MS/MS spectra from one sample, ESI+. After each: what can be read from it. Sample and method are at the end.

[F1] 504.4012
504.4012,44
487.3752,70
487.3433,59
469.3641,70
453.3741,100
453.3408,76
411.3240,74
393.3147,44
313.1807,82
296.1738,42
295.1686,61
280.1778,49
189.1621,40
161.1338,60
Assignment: Precursor loses NH3 to 487.3752, H2O + NH3 to 469.3641. No formula scored well. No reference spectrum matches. Observed at 9.5 min.

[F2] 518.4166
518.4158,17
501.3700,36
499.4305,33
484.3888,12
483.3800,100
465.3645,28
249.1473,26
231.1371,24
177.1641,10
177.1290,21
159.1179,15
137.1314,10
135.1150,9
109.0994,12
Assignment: Precursor loses H2O + NH3 to 483.3800. No formula scored well. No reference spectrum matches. Observed at 9.8 min.

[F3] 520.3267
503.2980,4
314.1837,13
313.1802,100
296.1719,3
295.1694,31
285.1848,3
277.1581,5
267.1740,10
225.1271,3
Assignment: No formula scored well. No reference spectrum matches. Observed at 9.5 min.

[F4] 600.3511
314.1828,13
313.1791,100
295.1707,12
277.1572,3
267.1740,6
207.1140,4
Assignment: Ranked ion formulas (unconfirmed): C34H50NO8+, score 0.19. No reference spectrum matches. Observed at 9.9 min.

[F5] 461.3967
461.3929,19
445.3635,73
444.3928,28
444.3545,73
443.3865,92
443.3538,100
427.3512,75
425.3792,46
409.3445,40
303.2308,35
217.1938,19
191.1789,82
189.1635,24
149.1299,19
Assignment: Tentative composition C30H53O3+. Observed at 9.5 min.
Peak formulas, by exact mass: 189.1635 = C14H21+; 191.1789 = C14H23+; 217.1938 = C16H25+; 303.2308 = C20H31O2+; 409.3445 = C29H45O+ (CH8O2 lost); 425.3792 = C30H49O+ (2 H2O lost); 427.3512 = C29H47O2+ (CH6O lost); 443.3865 = C30H51O2+ (H2O lost); 445.3635 = C29H49O3+ (CH4 lost); 461.3929 = C30H53O3+ (precursor)
Possible structures for C30H52O3 [M+H]+ (probability): Protopanaxadiol, CC(C)=CCCC(C)(O)C1CCC2(C)C1C(O)CC1C3(C)CCC(O)C(C)(C)C3CCC12C, p=0.30; Panaxadiol, CC1(C)CCCC(C)(C2CCC3(C)C2C(O)CC2C4(C)CCC(O)C(C)(C)C4CCC23C)O1, p=0.14; C=C(C)C(O)CCC(C)(O)C1CCC2(C)C1CCC1C3(C)CCC(O)C(C)(C)C3CCC12C, p=0.07; other, p=0.49

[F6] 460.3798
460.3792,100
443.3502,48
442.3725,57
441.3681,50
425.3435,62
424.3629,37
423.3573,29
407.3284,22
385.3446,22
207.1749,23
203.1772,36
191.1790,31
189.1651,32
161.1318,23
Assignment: Ion C29H50NO3+, likely [M+NH4]+ of C29H46O3; structure open. A better scan would help confirm this. Observed at 10.0 min.
Peak formulas, by exact mass: 189.1651 = C14H21+; 191.1790 = C14H23+; 203.1772 = C15H23+; 207.1749 = C14H23O+; 385.3446 = C27H45O+ (C2H5NO2 lost); 407.3284 = C29H43O+ (2 H2O + NH3 lost); 425.3435 = C29H45O2+ (H2O + NH3 lost); 443.3502 = C29H47O3+ (NH3 lost); 460.3792 = C29H50NO3+ (precursor)

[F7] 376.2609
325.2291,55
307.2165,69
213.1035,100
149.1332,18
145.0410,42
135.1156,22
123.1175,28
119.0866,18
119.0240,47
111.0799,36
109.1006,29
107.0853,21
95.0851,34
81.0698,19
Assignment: Ranked ion formulas (unconfirmed): C19H39NO4P+, score 0.48. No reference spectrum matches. Observed at 9.6 min.

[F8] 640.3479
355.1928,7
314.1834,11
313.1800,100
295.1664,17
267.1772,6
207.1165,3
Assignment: Tentative composition C36H50NO9+. Observed at 10.1 min.
Peak formulas, by exact mass: 267.1772 = C12H27O6+; 295.1664 = C20H23O2+; 313.1800 = C20H25O3+

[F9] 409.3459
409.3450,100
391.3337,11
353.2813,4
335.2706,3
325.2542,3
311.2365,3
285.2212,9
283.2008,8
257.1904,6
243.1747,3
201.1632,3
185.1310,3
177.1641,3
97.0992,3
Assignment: Tentative composition C29H45O+. Observed at 9.7 min.
Peak formulas, by exact mass: 97.0992 = C7H13+; 177.1641 = C13H21+; 185.1310 = C14H17+; 201.1632 = C15H21+; 243.1747 = C17H23O+; 257.1904 = C18H25O+; 285.2212 = C20H29O+; 311.2365 = C22H31O+ (C7H14 lost); 325.2542 = C23H33O+ (C6H12 lost); 335.2706 = C25H35+ (C4H10O lost); 353.2813 = C25H37O+ (C4H8 lost); 391.3337 = C29H43+ (H2O lost); 409.3450 = C29H45O+ (precursor)

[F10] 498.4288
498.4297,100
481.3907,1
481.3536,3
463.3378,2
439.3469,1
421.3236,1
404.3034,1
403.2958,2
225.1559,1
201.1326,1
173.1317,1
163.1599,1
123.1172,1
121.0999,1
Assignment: No formula scored well. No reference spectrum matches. Observed at 9.9 min.

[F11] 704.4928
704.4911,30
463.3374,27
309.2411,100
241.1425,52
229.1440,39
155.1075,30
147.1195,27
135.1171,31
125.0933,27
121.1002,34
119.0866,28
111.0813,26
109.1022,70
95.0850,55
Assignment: Small ions: 109.1022 C8H13+. No formula scored well. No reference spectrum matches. Observed at 10.4 min.

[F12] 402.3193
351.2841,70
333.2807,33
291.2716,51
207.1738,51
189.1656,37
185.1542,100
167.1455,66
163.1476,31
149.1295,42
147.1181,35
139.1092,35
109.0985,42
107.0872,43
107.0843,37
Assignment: Small ions: 107.0872 C8H11+. No formula scored well. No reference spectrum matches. Observed at 9.8 min.

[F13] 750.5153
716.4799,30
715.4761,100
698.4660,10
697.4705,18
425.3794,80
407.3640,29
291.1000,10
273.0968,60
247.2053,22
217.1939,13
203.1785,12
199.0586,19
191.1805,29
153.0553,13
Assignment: Precursor loses H2O + NH3 to 715.4761. No formula scored well. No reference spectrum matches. Observed at 9.8 min.

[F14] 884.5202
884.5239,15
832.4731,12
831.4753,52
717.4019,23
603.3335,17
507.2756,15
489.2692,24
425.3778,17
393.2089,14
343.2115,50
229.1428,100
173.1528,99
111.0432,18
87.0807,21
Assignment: [M+NH4]+ of C42H74O18; a weak lead is CCC(C)C(O)C(=O)OC(C(=O)OC(C(=O)OCC(O)C(O)C(O)C(O)COC(=O)C(OC(=O)C(OC(=O)C(O)C(C)CC)C(C)CC)C(C)CC)C(C)CC)C(C)CC or something close to it. Observed at 10.3 min.
Peak formulas, by exact mass: 87.0807 = C5H11O+; 111.0432 = C6H7O2+; 173.1528 = C10H21O2+; 229.1428 = C12H21O4+; 343.2115 = C18H31O6+; 425.3778 = C30H49O+; 489.2692 = C24H41O10+; 507.2756 = C24H43O11+; 603.3335 = C30H51O12+; 831.4753 = C42H71O16+ (2 H2O + NH3 lost); 832.4731 = C41H70NO16+ (CH8O2 lost); 884.5239 = C42H78NO18+ (precursor)
Possible structures for C42H74O18 [M+NH4]+ (probability): CCC(C)C(O)C(=O)OC(C(=O)OC(C(=O)OCC(O)C(O)C(O)C(O)COC(=O)C(OC(=O)C(OC(=O)C(O)C(C)CC)C(C)CC)C(C)CC)C(C)CC)C(C)CC, p=0.15; CCC(C)C(O)C(=O)OC(C(=O)OC(C(=O)OC(C(=O)OC(C(=O)OC(C(=O)OCC(O)C(O)C(O)C(O)CO)C(C)CC)C(C)CC)C(C)CC)C(C)CC)C(C)CC (in silico), p=0.05; other, p=0.80

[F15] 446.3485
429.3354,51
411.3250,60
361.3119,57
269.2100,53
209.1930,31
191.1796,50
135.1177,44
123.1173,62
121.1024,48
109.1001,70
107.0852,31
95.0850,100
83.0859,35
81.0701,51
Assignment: The ion is C24H48NO6+. A better scan would help confirm this. Observed at 10.1 min.
Peak formulas, by exact mass: 81.0701 = C6H9+; 83.0859 = C6H11+; 95.0850 = C7H11+; 107.0852 = C8H11+; 109.1001 = C8H13+; 191.1796 = C14H23+; 269.2100 = C16H29O3+

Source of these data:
Source given for the study: eudicotyledons
Acquired on: Maxis II q-TOF
Preparation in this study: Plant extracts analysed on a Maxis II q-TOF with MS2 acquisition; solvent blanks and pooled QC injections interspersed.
Study: Various plant parts
Accession: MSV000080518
